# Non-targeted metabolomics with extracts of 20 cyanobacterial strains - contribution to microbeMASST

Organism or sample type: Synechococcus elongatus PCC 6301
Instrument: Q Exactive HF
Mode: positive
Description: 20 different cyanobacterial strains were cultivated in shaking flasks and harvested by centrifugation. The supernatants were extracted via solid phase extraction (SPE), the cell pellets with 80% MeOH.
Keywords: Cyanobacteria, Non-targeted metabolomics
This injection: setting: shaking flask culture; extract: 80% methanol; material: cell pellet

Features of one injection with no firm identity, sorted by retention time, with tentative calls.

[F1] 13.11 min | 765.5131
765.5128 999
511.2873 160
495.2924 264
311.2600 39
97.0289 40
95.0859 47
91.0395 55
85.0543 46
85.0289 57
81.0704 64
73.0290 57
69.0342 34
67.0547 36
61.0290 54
Low-mass fragments fit 97.0289 C5H5O2+, 95.0859 C7H11+, 91.0395 C3H7O3+, 85.0289 C4H5O2+, 81.0704 C6H9+, 73.0290 C3H5O2+, 67.0547 C5H7+, 61.0290 C2H5O2+.

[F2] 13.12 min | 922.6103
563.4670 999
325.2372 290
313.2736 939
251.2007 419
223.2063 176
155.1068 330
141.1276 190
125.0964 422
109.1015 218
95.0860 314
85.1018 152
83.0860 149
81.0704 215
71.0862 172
Low-mass fragments fit 155.1068 C9H15O2+, 141.1276 C9H17O+, 125.0964 C8H13O+, 109.1015 C8H13+, 95.0860 C7H11+, 85.1018 C6H13+, 83.0860 C6H11+, 81.0704 C6H9+, 71.0862 C5H11+.

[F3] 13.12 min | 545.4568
545.4568 784 C35H61O4+ precursor
489.4311 251 C32H57O3+
471.4186 235
123.1172 252 C9H15+
121.1014 314 C9H13+
109.1017 646 C8H13+
107.0860 249 C8H11+
95.0860 999 C7H11+
93.0704 326 C7H9+
83.0860 266 C6H11+
81.0704 941 C6H9+
69.0706 412 C5H9+
67.0549 608 C5H7+
55.0550 246 C4H7+
Tentative composition C35H61O4+.

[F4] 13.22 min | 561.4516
223.2057 469 C15H27O+
155.1067 999 C9H15O2+
141.1275 654 C9H17O+
135.1170 364 C10H15+
125.0963 665 C8H13O+
121.1015 478 C9H13+
109.1016 351 C8H13+
95.0860 680 C7H11+
93.0704 373 C7H9+
83.0861 363 C6H11+
81.0705 894 C6H9+
69.0705 538 C5H9+
67.0549 621 C5H7+
55.0550 379 C4H7+
Tentative composition C35H61O5+.

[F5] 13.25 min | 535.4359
223.1693 347 C14H23O2+
127.0756 463 C7H11O2+
121.1015 270 C9H13+
113.0965 528 C7H13O+
109.1018 262 C8H13+
97.0654 999 C6H9O+
95.0861 641 C7H11+
85.1018 270 C6H13+
81.0706 411 C6H9+
71.0862 408 C5H11+
69.0707 239 C5H9+
67.0549 296 C5H7+
57.0706 546 C4H9+
55.0186 285 C3H3O+
Tentative composition C33H59O5+.

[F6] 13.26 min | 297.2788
217.1216 385
135.1171 623 C10H15+
121.1015 493 C9H13+
109.1014 406 C8H13+
107.0859 437 C8H11+
97.1016 701 C7H13+
97.0654 439 C6H9O+
95.0859 640 C7H11+
83.0862 733 C6H11+
81.0704 695 C6H9+
71.0862 413 C5H11+
69.0705 999 C5H9+
57.0706 613 C4H9+
55.0550 397 C4H7+
Tentatively the lipid FA 18:1 methyl ester (C19H36O2, [M+H]+).

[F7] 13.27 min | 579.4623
311.2582 813 C19H35O3+
251.2005 424 C16H27O2+
155.1068 580 C9H15O2+
135.1170 372 C10H15+
125.0963 999 C8H13O+
121.1015 519 C9H13+
109.1016 375 C8H13+
97.1017 435 C7H13+
95.0861 533 C7H11+
83.0861 414 C6H11+
81.0704 690 C6H9+
69.0705 491 C5H9+
67.0549 434 C5H7+
55.0550 375 C4H7+
Tentative composition C35H63O6+.

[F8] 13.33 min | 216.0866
216.0876 48 C9H14NO5+ precursor
198.0762 107 C9H12NO4+
170.0812 999 C8H12NO3+
154.0498 194 C7H8NO3+
152.0706 138 C8H10NO2+
142.0862 64 C7H12NO2+
127.0755 252 C7H11O2+
125.0597 53 C7H9O2+
124.0758 142 C7H10NO+
110.0604 294 C6H8NO+
109.0650 106 C7H9O+
97.0650 39
85.0653 123 C5H9O+
81.0705 90 C6H9+
Likely formula C9H13NO5 ([M+H]+, ion C9H14NO5+).

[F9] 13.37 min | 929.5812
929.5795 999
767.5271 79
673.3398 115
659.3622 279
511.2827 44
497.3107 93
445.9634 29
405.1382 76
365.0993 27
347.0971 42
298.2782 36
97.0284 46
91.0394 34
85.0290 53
Low-mass fragments fit 97.0284 C5H5O2+, 91.0394 C3H7O3+, 85.0290 C4H5O2+.

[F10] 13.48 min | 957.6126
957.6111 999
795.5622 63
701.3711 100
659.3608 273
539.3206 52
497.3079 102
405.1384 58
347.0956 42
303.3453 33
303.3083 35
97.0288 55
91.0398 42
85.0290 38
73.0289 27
Losses from the precursor: C6H10O5 to 795.5622. Low-mass fragments fit 97.0288 C5H5O2+, 85.0290 C4H5O2+, 73.0289 C3H5O2+.

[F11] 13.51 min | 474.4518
196.0589 326
181.9071 35
179.0311 120
102.9967 36
74.0970 999
57.0705 112 C4H9+
Tentative composition C28H60NO4+.

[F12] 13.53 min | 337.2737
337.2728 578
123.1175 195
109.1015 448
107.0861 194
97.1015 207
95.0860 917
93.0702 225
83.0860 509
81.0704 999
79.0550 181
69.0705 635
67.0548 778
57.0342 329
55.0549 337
Formula candidates: C21H37O3+ (score 0.84, explains 79%). Under C21H37O3+: peaks explained: 123.1175 C9H15+, 109.1015 C8H13+, 107.0861 C8H11+, 97.1015 C7H13+, 95.0860 C7H11+, 93.0702 C7H9+, 83.0860 C6H11+, 81.0704 C6H9+, 79.0550 C6H7+, 69.0705 C5H9+, 67.0548 C5H7+, 57.0342 C3H5O+, 55.0549 C4H7+.

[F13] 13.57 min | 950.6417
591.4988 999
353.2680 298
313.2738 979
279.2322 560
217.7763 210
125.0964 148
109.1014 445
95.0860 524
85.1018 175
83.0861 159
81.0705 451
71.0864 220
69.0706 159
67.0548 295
Low-mass fragments fit 125.0964 C8H13O+, 109.1014 C8H13+, 95.0860 C7H11+, 85.1018 C6H13+, 83.0861 C6H11+, 81.0705 C6H9+, 69.0706 C5H9+, 67.0548 C5H7+.

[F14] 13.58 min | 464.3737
377.3064 57 C24H41O3+
319.0822 55
265.8517 63
186.0768 68 C8H12NO4+
168.0656 457 C8H10NO3+
140.0702 121 C7H10NO2+
97.0652 364 C6H9O+
83.0858 91 C6H11+
74.0970 999 C4H12N+
71.0862 58 C5H11+
69.0705 186 C5H9+
57.0705 155 C4H9+
Tentative composition C28H50NO4+. This scan alone may not settle the call.

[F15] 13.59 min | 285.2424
285.2430 487 C17H33O3+ precursor
229.2157 106
218.7794 155
123.1175 86 C9H15+
109.1015 211 C8H13+
95.0859 364 C7H11+
85.1017 450 C6H13+
83.0860 144 C6H11+
81.0705 245 C6H9+
71.0862 767 C5H11+
69.0705 217 C5H9+
67.0549 171 C5H7+
57.0706 999 C4H9+
57.0342 331 C3H5O+
Likely formula C17H34O4 ([M+H-H2O]+, ion C17H33O3+). Likely class: Glycerolipids.

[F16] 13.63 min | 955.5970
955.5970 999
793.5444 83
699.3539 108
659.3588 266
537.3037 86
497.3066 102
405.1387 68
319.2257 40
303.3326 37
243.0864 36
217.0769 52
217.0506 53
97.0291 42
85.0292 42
Low-mass fragments fit 97.0291 C5H5O2+.

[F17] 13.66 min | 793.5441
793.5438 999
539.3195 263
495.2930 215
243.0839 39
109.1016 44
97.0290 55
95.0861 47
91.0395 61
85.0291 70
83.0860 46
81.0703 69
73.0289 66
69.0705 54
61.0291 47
Low-mass fragments fit 109.1016 C8H13+, 97.0290 C5H5O2+, 95.0861 C7H11+, 91.0395 C3H7O3+, 85.0291 C4H5O2+, 83.0860 C6H11+, 81.0703 C6H9+, 73.0289 C3H5O2+, 69.0705 C5H9+.

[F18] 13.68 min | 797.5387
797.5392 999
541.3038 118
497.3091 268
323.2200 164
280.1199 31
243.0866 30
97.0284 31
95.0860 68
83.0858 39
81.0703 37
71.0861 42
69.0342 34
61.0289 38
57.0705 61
Low-mass fragments fit 97.0284 C5H5O2+, 95.0860 C7H11+, 83.0858 C6H11+, 81.0703 C6H9+, 71.0861 C5H11+, 69.0342 C4H5O+, 61.0289 C2H5O2+, 57.0705 C4H9+.

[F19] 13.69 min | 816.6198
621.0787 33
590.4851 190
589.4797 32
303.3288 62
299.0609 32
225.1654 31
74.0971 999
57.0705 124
Low-mass fragments fit 74.0971 C4H12N+, 57.0705 C4H9+.

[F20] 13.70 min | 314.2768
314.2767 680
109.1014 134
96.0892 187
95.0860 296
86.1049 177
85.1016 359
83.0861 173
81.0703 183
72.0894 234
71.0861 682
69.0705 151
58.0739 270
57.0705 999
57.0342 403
Likely the lipid MG 16:0 (C19H38O4, [M+H-H2O]+). The selected precursor is its M+1 isotope peak.

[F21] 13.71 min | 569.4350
173.1326 377 C13H17+
159.1169 537 C12H15+
157.1014 433 C12H13+
145.1013 798 C11H13+
135.1171 417 C10H15+
133.1013 671 C10H13+
121.1014 488 C9H13+
119.0858 999 C9H11+
109.1015 484 C8H13+
107.0859 726 C8H11+
105.0703 385 C8H9+
95.0860 630 C7H11+
93.0704 593 C7H9+
81.0704 458 C6H9+
Likely Zeaxanthin, CC(C=CC=C(C)C=CC1=C(C)CC(O)CC1(C)C)=CC=CC=C(C)C=CC=C(C)C=CC1=C(C)CC(O)CC1(C)C or a close isomer (C40H56O2, [M+H]+).
Candidates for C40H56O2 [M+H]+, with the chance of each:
Zeaxanthin, CC(C=CC=C(C)C=CC1=C(C)CC(O)CC1(C)C)=CC=CC=C(C)C=CC=C(C)C=CC1=C(C)CC(O)CC1(C)C, p=43%
Isozeaxanthin, CC(C=CC=C(C)C=CC1=C(C)C(O)CCC1(C)C)=CC=CC=C(C)C=CC=C(C)C=CC1=C(C)C(O)CCC1(C)C, p=3%
other, p=54%

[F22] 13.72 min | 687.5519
398.2926 102
380.2778 76
350.2695 265 C21H36NO3+
338.2693 204 C20H36NO3+
332.2593 71 C21H34NO2+
320.2585 173 C20H34NO2+
272.2580 51
254.2481 67 C16H32NO+
144.0656 999 C6H10NO3+
126.0552 451 C6H8NO2+
99.0443 60 C5H7O2+
98.0604 62 C5H8NO+
96.0449 375 C5H6NO+
84.0450 488 C4H6NO+
Likely formula C38H74N2O8 ([M+H]+, ion C38H75N2O8+).
Candidates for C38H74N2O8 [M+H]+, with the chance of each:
CC(C)CCCCCCCCCCC(O)CC(=O)NC1C(O)OC(CO)C(O)C1NC(=O)CC(O)CCCCCCCCCCC(C)C (in silico), p=6%
CCCCCCCCCCCCCC(O)CC(=O)NC1C(O)OC(CO)C(O)C1NC(=O)CC(O)CCCCCCCCCCCCC (in silico), p=5%
other, p=89%

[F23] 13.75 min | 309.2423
309.2421 398 C19H33O3+ precursor
123.1169 151 C9H15+
121.1014 148 C9H13+
109.1015 450 C8H13+
95.0860 934 C7H11+
93.0703 260 C7H9+
91.0547 165 C7H7+
83.0861 297 C6H11+
81.0704 999 C6H9+
79.0548 184 C6H7+
69.0705 579 C5H9+
67.0549 870 C5H7+
57.0342 359 C3H5O+
55.0549 363 C4H7+
Tentatively the lipid MG 16:2 (C19H34O4, [M+H-H2O]+).

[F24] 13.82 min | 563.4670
223.2056 388 C15H27O+
155.1067 999 C9H15O2+
141.1274 672 C9H17O+
123.1170 154 C9H15+
113.0964 236 C7H13O+
109.1015 207 C8H13+
95.0860 421 C7H11+
85.1017 394 C6H13+
83.0861 160 C6H11+
81.0704 470 C6H9+
71.0861 301 C5H11+
69.0705 135 C5H9+
67.0549 273 C5H7+
57.0706 410 C4H9+
Tentative composition C35H63O5+.

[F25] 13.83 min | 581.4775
563.4663 179
313.2735 673
251.2006 148 C16H27O2+
223.2056 443 C15H27O+
155.1066 999 C9H15O2+
141.1274 558 C9H17O+
113.0963 265 C7H13O+
109.1015 185 C8H13+
95.0860 300 C7H11+
85.1017 343 C6H13+
81.0704 290 C6H9+
71.0861 262 C5H11+
67.0549 156 C5H7+
57.0705 344 C4H9+
Tentative composition C35H65O6+.

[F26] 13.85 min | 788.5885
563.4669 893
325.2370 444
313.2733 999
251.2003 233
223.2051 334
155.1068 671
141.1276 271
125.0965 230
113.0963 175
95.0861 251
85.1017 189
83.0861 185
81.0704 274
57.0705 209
Low-mass fragments fit 155.1068 C9H15O2+, 141.1276 C9H17O+, 125.0965 C8H13O+, 113.0963 C7H13O+, 95.0861 C7H11+, 85.1017 C6H13+, 83.0861 C6H11+, 81.0704 C6H9+, 57.0705 C4H9+.

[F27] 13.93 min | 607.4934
339.2891 757
223.2048 435
155.1067 999 C9H15O2+
141.1275 702 C9H17O+
135.1168 385 C10H15+
125.0962 628 C8H13O+
121.1019 425 C9H13+
109.1017 383 C8H13+
97.1017 423 C7H13+
95.0859 805 C7H11+
83.0861 555 C6H11+
81.0705 774 C6H9+
69.0705 576 C5H9+
67.0549 631 C5H7+
Tentative composition C37H67O6+.

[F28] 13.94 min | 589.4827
155.1067 690 C9H15O2+
141.1274 522 C9H17O+
135.1170 389 C10H15+
125.0963 868 C8H13O+
121.1013 494 C9H13+
109.1015 515 C8H13+
97.1016 437 C7H13+
95.0860 923 C7H11+
93.0704 422 C7H9+
83.0861 515 C6H11+
81.0704 999 C6H9+
69.0705 758 C5H9+
67.0549 653 C5H7+
55.0549 480 C4H7+
Likely formula C37H64O5 ([M+H]+, ion C37H65O5+). This scan alone may not settle the call.

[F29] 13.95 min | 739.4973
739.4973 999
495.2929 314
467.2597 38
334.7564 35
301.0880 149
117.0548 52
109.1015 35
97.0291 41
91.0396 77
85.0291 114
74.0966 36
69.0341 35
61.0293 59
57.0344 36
Low-mass fragments fit 117.0548 C5H9O3+, 109.1015 C8H13+, 97.0291 C5H5O2+, 91.0396 C3H7O3+, 85.0291 C4H5O2+, 74.0966 C4H12N+, 69.0341 C4H5O+.
